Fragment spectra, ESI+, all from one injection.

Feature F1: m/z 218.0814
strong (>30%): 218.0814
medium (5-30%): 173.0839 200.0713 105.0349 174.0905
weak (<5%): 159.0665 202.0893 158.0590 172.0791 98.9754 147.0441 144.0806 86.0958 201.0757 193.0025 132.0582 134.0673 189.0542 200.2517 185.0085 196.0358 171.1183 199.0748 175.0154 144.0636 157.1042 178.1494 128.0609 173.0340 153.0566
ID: Likely formula C12H11NO3 ([M+H]+, ion C12H12NO3+). A better scan would help confirm this. Estimated probability 0.81. Eluted at 1.3 min.
Annotated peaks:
  m/z 218.0814 C12H12NO3+ (precursor)
  m/z 200.0713 C12H10NO2+ (H2O lost)
  m/z 189.0542 C11H9O3+ (CH3N lost)
  m/z 174.0905 C11H12NO+ (CO2 lost)
  m/z 173.0839 C11H11NO+•
  m/z 147.0441 C9H7O2+ (C3H5NO lost)
  m/z 144.0806 C10H10N+ (C2H2O3 lost)
Possible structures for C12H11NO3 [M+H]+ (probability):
  0.31 2-(1-methyl-4-oxoquinolin-2-yl)acetic acid, Cn1c(CC(=O)O)cc(=O)c2ccccc21
  0.04 2-(1-methyl-2-oxoquinolin-4-yl)acetic acid, Cn1c(=O)cc(CC(=O)O)c2ccccc21
  0.65 something else

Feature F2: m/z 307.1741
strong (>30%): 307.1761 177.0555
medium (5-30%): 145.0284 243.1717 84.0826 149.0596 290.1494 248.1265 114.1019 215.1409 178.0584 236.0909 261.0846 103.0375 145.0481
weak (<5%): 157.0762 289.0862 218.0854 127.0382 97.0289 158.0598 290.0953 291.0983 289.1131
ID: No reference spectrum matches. Candidate ion formulas, none certain: C13H24N4NaO3+ (score 0.22, explains 57%). Low-mass fragments fit 97.0289 C5H5O2+. Eluted at 1.4 min.

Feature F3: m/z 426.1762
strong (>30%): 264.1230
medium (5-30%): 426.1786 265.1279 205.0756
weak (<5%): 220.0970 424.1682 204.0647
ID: Likely formula C20H27NO9 ([M+H]+, ion C20H28NO9+). Estimated probability 0.85. Eluted at 1.4 min.
Annotated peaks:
  m/z 426.1786 C20H28NO9+ (precursor)
  m/z 264.1230 C14H18NO4+
  m/z 220.0970 C12H14NO3+
  m/z 204.0647 C11H10NO3+

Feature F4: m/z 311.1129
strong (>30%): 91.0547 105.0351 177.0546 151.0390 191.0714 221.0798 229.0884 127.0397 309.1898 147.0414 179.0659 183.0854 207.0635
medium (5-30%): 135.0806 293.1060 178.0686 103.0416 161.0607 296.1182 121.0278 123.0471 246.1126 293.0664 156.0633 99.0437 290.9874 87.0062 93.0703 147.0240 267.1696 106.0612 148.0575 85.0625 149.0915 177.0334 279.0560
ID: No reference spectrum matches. Formula: undetermined. Mass differences fit C6H8O6 to 135.0806. Low-mass fragments fit 135.0806 C9H11O+, 99.0437 C5H7O2+, 93.0703 C7H9+, 91.0547 C7H7+. Possible markers: 91.0547 (benzyl or tropylium). Eluted at 1.4 min.

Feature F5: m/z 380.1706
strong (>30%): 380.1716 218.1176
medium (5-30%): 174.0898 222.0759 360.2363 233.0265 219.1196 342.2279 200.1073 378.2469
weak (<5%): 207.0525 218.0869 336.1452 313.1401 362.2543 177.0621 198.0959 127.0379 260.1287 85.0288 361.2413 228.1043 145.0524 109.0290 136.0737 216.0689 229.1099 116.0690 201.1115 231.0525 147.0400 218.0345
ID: Likely formula C19H25NO7 ([M+H]+, ion C19H26NO7+). Estimated probability 0.73. Eluted at 1.4 min.
Annotated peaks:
  m/z 380.1716 C19H26NO7+ (precursor)
  m/z 336.1452 C17H22NO6+ (C2H4O lost)
  m/z 260.1287 C15H18NO3+
  m/z 222.0759 C11H12NO4+
  m/z 218.1176 C13H16NO2+
  m/z 207.0525 C10H9NO4+•
  m/z 200.1073 C13H14NO+
  m/z 109.0290 C6H5O2+
  m/z 85.0288 C4H5O2+

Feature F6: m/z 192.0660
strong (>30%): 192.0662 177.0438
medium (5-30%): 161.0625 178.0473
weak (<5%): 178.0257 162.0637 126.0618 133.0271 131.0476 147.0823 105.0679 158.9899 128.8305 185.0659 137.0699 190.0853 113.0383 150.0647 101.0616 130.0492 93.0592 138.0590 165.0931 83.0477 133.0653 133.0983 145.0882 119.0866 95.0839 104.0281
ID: The ion is C10H10NO3+. A better scan would help confirm this. Eluted at 1.5 min.

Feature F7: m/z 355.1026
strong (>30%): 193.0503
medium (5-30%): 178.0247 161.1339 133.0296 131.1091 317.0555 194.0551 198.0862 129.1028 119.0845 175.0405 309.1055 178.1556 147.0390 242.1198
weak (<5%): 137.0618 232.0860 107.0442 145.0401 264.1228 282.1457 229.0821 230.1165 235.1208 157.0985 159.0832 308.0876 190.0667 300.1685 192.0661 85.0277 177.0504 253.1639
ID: Tentatively Scopolin, COc1cc2ccc(=O)oc2cc1OC1OC(CO)C(O)C(O)C1O or a related isomer (C16H18O9, [M+H]+). Class: Coumarins and derivatives. Estimated probability 0.56. Eluted at 1.6 min.
Annotated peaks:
  m/z 193.0503 C10H9O4+
  m/z 85.0277 C4H5O2+
Possible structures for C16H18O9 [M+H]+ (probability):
  0.07 Scopolin, COc1cc2ccc(=O)oc2cc1OC1OC(CO)C(O)C(O)C1O
  0.04 daphnetin 7-O-methyl ether 8-glucoside, COc1ccc2ccc(=O)oc2c1OC1OC(CO)C(O)C(O)C1O
  0.03 Cc1cc(=O)oc2cc(O)c(OC3OC(CO)C(O)C(O)C3O)cc12
  0.03 COc1cc2ccc(OC3OC(CO)C(O)C(O)C3O)cc2oc1=O
  0.83 something else

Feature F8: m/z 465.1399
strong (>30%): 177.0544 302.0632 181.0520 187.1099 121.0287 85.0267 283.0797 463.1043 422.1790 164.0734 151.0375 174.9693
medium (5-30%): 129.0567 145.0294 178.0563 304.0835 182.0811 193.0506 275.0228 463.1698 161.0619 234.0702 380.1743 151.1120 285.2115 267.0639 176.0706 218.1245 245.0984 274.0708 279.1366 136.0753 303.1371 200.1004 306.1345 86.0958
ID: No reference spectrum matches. Formula: undetermined. Low-mass fragments fit 151.1120 C10H15O+. Eluted at 1.7 min.

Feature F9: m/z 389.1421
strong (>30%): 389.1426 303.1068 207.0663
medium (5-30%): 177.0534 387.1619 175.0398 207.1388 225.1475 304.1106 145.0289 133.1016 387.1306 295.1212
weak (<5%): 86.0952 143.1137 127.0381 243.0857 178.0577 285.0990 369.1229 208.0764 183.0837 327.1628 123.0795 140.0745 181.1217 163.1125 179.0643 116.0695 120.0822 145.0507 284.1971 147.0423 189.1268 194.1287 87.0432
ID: Likely formula C15H26O10 ([M+Na]+, ion C15H26NaO10+). A better scan would help confirm this. Estimated probability 0.76. Eluted at 1.7 min.
Annotated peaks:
  m/z 389.1426 C15H26NaO10+ (precursor)
  m/z 303.1068 C13H19O8+ (C2H7NaO2 lost)
  m/z 243.0857 C11H15O6+
  m/z 207.1388 C13H19O2+
  m/z 207.0663 C11H11O4+
  m/z 189.1268 C13H17O+
  m/z 181.1217 C11H17O2+
  m/z 175.0398 C10H7O3+
  m/z 163.1125 C11H15O+
  m/z 147.0423 C7H8NaO2+
  m/z 145.0289 C9H5O2+
  m/z 133.1016 C10H13+
  m/z 127.0381 C6H7O3+
  m/z 87.0432 C4H7O2+

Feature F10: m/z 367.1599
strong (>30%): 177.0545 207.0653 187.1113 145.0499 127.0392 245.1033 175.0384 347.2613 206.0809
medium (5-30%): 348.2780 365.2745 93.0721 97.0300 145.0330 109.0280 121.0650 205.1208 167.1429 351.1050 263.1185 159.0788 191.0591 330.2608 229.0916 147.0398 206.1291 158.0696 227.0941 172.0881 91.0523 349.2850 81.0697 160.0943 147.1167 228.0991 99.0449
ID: Ion formula probably C15H27O10+. Eluted at 1.7 min.

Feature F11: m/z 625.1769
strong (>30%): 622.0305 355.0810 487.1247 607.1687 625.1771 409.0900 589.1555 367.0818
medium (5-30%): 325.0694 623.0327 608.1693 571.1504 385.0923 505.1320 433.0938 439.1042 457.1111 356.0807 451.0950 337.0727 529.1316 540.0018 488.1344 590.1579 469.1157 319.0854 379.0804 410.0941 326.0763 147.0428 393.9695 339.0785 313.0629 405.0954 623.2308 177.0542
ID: The ion is C28H33O16+. Eluted at 1.7 min.

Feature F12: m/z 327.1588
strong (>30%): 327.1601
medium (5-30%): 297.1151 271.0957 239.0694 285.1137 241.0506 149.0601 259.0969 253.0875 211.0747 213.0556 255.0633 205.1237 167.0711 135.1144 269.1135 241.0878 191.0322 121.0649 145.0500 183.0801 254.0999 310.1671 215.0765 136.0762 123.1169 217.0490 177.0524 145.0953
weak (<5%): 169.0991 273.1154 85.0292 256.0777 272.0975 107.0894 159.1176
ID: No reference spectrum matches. Formula: undetermined. Mass differences fit C4H8 to 271.0957, C5H8 to 259.0969. Low-mass fragments fit 145.0500 C6H9O4+, 136.0762 C8H10NO+, 123.1169 C9H15+, 121.0649 C8H9O+. Possible markers: 136.0762 (tyrosine immonium). Eluted at 1.7 min.

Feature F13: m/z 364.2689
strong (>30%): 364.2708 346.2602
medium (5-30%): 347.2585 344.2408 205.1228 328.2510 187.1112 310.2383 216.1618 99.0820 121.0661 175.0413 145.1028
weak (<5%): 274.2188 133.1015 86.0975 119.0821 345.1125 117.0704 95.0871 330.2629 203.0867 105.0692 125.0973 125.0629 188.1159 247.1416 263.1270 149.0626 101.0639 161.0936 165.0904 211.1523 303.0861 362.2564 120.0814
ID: Likely formula C18H37NO6 ([M+H]+, ion C18H38NO6+). A better scan would help confirm this. Estimated probability 0.90. Eluted at 1.7 min.
Annotated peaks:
  m/z 364.2708 C18H38NO6+ (precursor)
  m/z 346.2602 C18H36NO5+ (H2O lost)
  m/z 310.2383 C18H32NO3+ (3 H2O lost)
  m/z 187.1112 C13H15O+
  m/z 165.0904 C10H13O2+
  m/z 133.1015 C10H13+
  m/z 120.0814 C8H10N+
  m/z 117.0704 C9H9+
  m/z 105.0692 C8H9+
Possible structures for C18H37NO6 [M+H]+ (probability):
  0.09 OCCCC(O)CCCCCCCCC(O)C1NC(CO)C(O)C1O
  0.03 OCCCC(O)C(O)CCCCCCCCC1NC(CO)C(O)C1O
  0.03 OCCCCC(O)CCCCCCCC(O)C1NC(CO)C(O)C1O (in silico)
  0.85 something else

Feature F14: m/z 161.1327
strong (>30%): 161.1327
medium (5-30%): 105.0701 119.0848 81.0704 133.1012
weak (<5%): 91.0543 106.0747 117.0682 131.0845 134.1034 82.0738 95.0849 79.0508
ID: The ion is C12H17+. A better scan would help confirm this. Estimated probability 0.97. Eluted at 1.7 min.
Annotated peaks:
  m/z 161.1327 C12H17+ (precursor)
  m/z 133.1012 C10H13+ (C2H4 lost)
  m/z 119.0848 C9H11+ (C3H6 lost)
  m/z 105.0701 C8H9+ (C4H8 lost)
  m/z 95.0849 C7H11+ (C5H6 lost)
  m/z 91.0543 C7H7+ (C5H10 lost)
  m/z 81.0704 C6H9+ (C6H8 lost)

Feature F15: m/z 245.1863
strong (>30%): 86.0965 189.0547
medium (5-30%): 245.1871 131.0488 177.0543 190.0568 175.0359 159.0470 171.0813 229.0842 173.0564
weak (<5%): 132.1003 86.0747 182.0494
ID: Likely formula C12H24N2O3 ([M+H]+, ion C12H25N2O3+). Class: Carboxylic acids and derivatives. Estimated probability 0.84. Eluted at 1.7 min.
Annotated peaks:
  m/z 245.1871 C12H25N2O3+ (precursor)
  m/z 131.0488 C9H7O+
  m/z 86.0965 C5H12N+
Possible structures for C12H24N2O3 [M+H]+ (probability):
  0.05 H-Leu-Ile-OH, CCC(C)C(NC(=O)C(N)CC(C)C)C(=O)O
  0.05 Leucylleucine, CC(C)CC(N)C(=O)NC(CC(C)C)C(=O)O
  0.90 something else

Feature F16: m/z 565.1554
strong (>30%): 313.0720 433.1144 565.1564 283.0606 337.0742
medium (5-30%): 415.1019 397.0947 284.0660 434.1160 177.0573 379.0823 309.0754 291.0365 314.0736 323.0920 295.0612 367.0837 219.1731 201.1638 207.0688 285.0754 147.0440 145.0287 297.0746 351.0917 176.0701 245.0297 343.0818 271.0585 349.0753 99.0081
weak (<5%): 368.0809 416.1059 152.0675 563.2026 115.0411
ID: Tentatively O=c1cc(-c2ccc(O)cc2)oc2c(C3OC(CO)C(O)C(O)C3OC3OC(CO)C(O)C3O)c(O)cc(O)c12 or a related isomer (C26H28O14, [M+H]+). Class: Flavonoids. Estimated probability 0.52. Eluted at 1.8 min.
Annotated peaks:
  m/z 565.1564 C26H29O14+ (precursor)
  m/z 433.1144 C21H21O10+
  m/z 415.1019 C21H19O9+
  m/z 351.0917 C13H19O11+
  m/z 343.0818 C18H15O7+
  m/z 323.0920 C19H15O5+
  m/z 313.0720 C17H13O6+
  m/z 309.0754 C18H13O5+
  m/z 295.0612 C17H11O5+
  m/z 285.0754 C16H13O5+
  m/z 283.0606 C16H11O5+
  m/z 245.0297 C9H9O8+
  m/z 201.1638 C15H21+
  m/z 147.0440 C9H7O2+
  m/z 145.0287 C9H5O2+
  m/z 99.0081 C4H3O3+
Possible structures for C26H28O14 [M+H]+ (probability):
  0.10 Isovitexin 2''-O-arabinoside, O=c1cc(-c2ccc(O)cc2)oc2cc(O)c(C3OC(CO)C(O)C(O)C3OC3OCC(O)C(O)C3O)c(O)c12
  0.06 O=c1cc(-c2ccc(O)cc2)oc2c(C3OC(CO)C(O)C(O)C3OC3OCC(O)C(O)C3O)c(O)cc(O)c12
  0.04 O=c1cc(-c2ccc(O)cc2)oc2c(C3OC(CO)C(O)C(O)C3OC3OC(CO)C(O)C3O)c(O)cc(O)c12
  0.80 something else

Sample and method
Sample origin: Citrus sinensis
Instrument: maXis 4G
Preparation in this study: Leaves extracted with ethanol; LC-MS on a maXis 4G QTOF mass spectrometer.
Extract: ethanol
Material: leaf
Method: maXis 4G LC-MS
Data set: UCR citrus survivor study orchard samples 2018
